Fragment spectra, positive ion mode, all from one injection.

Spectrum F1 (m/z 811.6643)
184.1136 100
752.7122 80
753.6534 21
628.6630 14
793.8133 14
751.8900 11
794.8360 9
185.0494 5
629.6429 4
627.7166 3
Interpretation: Tentative composition C47H92N2O6P+. A better scan would help confirm this. Observed at 22.3 min.

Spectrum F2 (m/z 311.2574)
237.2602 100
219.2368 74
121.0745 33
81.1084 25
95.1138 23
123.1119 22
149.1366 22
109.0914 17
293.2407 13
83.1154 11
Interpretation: Tentative composition C19H35O3+. A better scan would help confirm this. Much of the strong signal is not assigned to this ion. Observed at 22.3 min.

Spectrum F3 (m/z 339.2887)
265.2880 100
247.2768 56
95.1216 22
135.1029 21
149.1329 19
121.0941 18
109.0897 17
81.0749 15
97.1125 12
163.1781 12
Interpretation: Tentative composition C21H39O3+. Much of the strong signal is not assigned to this ion. Observed at 22.4 min.

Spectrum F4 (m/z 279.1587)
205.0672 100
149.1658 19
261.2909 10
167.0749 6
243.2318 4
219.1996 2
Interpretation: Composition C16H23O4+; not identified further. A better scan would help confirm this. Much of the strong signal is not assigned to this ion. Observed at 22.6 min.

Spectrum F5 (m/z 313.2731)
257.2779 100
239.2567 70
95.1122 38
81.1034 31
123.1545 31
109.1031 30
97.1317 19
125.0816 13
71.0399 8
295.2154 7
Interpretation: Tentative composition C19H37O3+. A better scan would help confirm this. Much of the strong signal is not assigned to this ion. Observed at 22.6 min.

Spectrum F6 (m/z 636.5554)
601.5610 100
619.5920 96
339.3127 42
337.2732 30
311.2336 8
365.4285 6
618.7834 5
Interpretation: Likely inorganic or metal-containing ion. Estimated probability 0.80. Observed at 22.6 min.

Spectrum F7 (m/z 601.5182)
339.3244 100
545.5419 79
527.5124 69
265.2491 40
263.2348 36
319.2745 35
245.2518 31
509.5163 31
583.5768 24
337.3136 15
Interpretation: Tentative composition C39H69O4+. Much of the strong signal is not assigned to this ion. Observed at 22.6 min.

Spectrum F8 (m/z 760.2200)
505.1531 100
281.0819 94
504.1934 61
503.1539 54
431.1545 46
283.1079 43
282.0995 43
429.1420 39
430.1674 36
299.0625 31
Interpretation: Likely siloxane background ion. A better scan would help confirm this. Estimated probability 0.93. Observed at 22.9 min.

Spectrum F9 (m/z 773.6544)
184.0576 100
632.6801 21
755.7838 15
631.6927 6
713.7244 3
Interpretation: Tentative composition C44H90N2O6P+. A better scan would help confirm this. Much of the strong signal is not assigned to this ion. Observed at 23.0 min.

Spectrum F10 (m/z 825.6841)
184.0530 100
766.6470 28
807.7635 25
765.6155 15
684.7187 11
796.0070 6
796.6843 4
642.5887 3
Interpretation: A weak lead: SM 43:3;O2, C48H93N2O6P, [M+H]+. A better scan would help confirm this. Estimated probability 0.68. Observed at 23.0 min.
Fragment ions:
- 765.6155 C46H86O6P+ (loss of C2H8N2)
- 766.6470 C46H89NO5P+ (loss of C2H5NO)

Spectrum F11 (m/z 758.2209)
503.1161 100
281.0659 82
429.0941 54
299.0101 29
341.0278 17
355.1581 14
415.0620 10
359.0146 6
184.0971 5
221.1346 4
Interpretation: Likely siloxane background ion. A better scan would help confirm this. Estimated probability 0.93. Observed at 23.0 min.

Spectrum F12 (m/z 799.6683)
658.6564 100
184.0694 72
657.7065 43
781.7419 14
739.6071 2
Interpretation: Tentative composition C46H92N2O6P+. Observed at 23.1 min.

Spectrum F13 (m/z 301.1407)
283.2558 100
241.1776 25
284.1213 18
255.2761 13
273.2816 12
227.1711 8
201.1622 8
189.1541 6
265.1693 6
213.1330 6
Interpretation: Tentative composition C16H22NaO4+. Much of the strong signal is not assigned to this ion. Observed at 23.1 min.

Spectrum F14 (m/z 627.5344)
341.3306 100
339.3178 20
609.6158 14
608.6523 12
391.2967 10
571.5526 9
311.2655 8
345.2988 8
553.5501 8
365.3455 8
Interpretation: Tentative composition C41H71O4+. Much of the strong signal is not assigned to this ion. Observed at 23.1 min.

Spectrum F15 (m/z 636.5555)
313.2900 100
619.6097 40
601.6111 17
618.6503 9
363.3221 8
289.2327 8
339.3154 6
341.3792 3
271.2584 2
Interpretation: Likely formula C39H70O5 ([M+NH4]+, ion C39H74NO5+). A better scan would help confirm this. Estimated probability 0.75. Observed at 23.1 min.
Fragment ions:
- 313.2900 C23H37+

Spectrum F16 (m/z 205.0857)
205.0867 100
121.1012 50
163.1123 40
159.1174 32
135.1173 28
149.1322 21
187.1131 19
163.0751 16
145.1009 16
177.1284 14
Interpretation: Composition C12H13O3+; not identified further. A better scan would help confirm this. Observed at 23.1 min.

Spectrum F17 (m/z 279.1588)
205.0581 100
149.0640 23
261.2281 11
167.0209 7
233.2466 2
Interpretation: Composition C16H23O4+; not identified further. A better scan would help confirm this. Much of the strong signal is not assigned to this ion. Observed at 23.2 min.

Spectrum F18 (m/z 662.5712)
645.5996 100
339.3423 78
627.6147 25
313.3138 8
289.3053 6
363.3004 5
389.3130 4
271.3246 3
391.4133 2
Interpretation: Likely inorganic or metal-containing ion. Estimated probability 0.80. Observed at 23.2 min.

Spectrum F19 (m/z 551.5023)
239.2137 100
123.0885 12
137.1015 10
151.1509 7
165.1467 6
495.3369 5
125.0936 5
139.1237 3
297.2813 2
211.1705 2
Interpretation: Composition C35H67O4+; not identified further. A better scan would help confirm this. Much of the strong signal is not assigned to this ion. Observed at 23.3 min.

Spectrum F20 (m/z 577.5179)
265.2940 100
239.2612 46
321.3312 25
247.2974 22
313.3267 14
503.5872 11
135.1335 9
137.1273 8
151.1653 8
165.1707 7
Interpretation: Tentative composition C37H69O4+. A better scan would help confirm this. Much of the strong signal is not assigned to this ion. Observed at 23.3 min.

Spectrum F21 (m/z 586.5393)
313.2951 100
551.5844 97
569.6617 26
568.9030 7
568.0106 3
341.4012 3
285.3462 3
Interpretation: Composition C35H72NO5+; not identified further. A better scan would help confirm this. Much of the strong signal is not assigned to this ion. Observed at 23.3 min.

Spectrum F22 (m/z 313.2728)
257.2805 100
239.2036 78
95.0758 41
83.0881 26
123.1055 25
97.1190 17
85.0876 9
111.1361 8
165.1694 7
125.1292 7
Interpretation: Composition C19H37O3+; not identified further. A better scan would help confirm this. Much of the strong signal is not assigned to this ion. Observed at 23.4 min.

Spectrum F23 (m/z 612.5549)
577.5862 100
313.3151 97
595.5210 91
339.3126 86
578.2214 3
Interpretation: Tentative composition C37H74NO5+. Observed at 23.4 min.

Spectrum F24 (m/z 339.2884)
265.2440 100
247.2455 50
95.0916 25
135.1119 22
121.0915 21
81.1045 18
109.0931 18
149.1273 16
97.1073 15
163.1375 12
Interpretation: Composition C21H39O3+; not identified further. A better scan would help confirm this. Much of the strong signal is not assigned to this ion. Observed at 23.4 min.

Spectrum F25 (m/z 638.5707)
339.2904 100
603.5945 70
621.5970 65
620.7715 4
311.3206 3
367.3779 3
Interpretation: Likely formula C39H72O5 ([M+NH4]+, ion C39H76NO5+). Much of the strong signal is not assigned to this ion. Observed at 23.4 min.

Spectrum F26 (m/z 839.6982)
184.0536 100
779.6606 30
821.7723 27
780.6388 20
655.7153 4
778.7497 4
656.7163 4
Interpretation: Composition C49H96N2O6P+; not identified further. A better scan would help confirm this. Observed at 23.4 min.

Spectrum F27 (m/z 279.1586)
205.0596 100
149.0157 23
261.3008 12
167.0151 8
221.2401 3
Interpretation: Composition C16H23O4+; not identified further. A better scan would help confirm this. Much of the strong signal is not assigned to this ion. Observed at 23.5 min.

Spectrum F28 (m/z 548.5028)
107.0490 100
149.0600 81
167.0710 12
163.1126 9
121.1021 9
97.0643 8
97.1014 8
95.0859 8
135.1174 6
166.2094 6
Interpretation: [M+NH4]+ of C35H62O3; probably Irganox 1076, CCCCCCCCCCCCCCCCCCOC(=O)CCc1cc(C(C)(C)C)c(O)c(C(C)(C)C)c1 or a near isomer. Class: Fatty Acyls. Estimated probability 0.77. Observed at 23.5 min.
Chance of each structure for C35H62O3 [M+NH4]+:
- 0.77 Irganox 1076, CCCCCCCCCCCCCCCCCCOC(=O)CCc1cc(C(C)(C)C)c(O)c(C(C)(C)C)c1
- 0.23 something else
Fragment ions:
- 95.0859 C7H11+
- 97.0643 C6H9O+
- 97.1014 C7H13+
- 107.0490 C7H7O+
- 121.1021 C9H13+
- 135.1174 C10H15+
- 149.0600 C9H9O2+
- 163.1126 C11H15O+
- 167.0710 C9H11O3+

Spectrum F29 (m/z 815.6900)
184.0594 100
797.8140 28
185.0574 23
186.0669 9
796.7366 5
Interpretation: Tentative composition C47H94N2O6P+. What was isolated is the M+2 isotope of that ion. Observed at 23.6 min.

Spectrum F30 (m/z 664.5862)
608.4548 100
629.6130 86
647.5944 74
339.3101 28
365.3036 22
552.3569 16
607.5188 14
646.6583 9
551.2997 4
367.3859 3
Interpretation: Tentative composition C41H78NO5+. A better scan would help confirm this. Much of the strong signal is not assigned to this ion. Observed at 23.7 min.

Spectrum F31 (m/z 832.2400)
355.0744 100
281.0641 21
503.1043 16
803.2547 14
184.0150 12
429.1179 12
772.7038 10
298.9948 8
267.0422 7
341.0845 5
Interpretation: Likely siloxane background ion. A better scan would help confirm this. Estimated probability 0.93. Observed at 23.8 min.

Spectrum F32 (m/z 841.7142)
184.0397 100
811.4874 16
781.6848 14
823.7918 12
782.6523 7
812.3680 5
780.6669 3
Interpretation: Likely formula C49H97N2O6P ([M+H]+, ion C49H98N2O6P+). Class: Sphingolipids. Estimated probability 0.82. Observed at 23.8 min.
Fragment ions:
- 184.0397 C11H6NO2+
- 781.6848 C48H94O5P+ (loss of CH4N2O)

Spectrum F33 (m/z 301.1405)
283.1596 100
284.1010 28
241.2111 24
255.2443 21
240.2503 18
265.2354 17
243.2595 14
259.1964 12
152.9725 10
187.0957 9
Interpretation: Tentative composition C16H22NaO4+. A better scan would help confirm this. Much of the strong signal is not assigned to this ion. Observed at 23.9 min.

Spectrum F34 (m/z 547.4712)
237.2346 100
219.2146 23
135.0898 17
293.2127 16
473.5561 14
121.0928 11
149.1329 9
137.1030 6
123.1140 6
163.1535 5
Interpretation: Tentative composition C35H63O4+. A better scan would help confirm this. Much of the strong signal is not assigned to this ion. Observed at 24.0 min.

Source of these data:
Sample origin: Homo sapiens
Instrument: LTQ Orbitrap Velos
Study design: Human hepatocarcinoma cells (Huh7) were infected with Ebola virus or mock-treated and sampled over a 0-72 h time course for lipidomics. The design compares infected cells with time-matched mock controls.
Sample: method: lipidomics LC-MS/MS positive mode, LTQ Orbitrap Velos; treatment: Ebola virus infection; material: hepatocarcinoma cell line cells; time: 72 h; extract: chloroform/methanol lipid phase (MPLEx)
Title: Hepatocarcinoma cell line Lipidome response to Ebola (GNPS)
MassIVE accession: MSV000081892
